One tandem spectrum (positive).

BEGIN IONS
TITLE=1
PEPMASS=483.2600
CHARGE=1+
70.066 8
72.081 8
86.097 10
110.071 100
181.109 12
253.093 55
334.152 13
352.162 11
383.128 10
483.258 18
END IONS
Fragments with one fitting formula: 86.097 C5H12N+, 72.081 C4H10N+, 70.066 C4H8N+. RT 1.6 min.

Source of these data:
Source: Rattus norvegicus
Acquired on: Q Exactive
Study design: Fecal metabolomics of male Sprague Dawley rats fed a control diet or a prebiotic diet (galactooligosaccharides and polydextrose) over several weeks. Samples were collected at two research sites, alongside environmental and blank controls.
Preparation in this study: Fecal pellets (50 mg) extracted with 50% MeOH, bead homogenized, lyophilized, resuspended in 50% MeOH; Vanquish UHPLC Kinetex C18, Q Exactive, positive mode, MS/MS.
Material: feces
Project: ONR RatStudy
Keywords: Sleep Deprivation
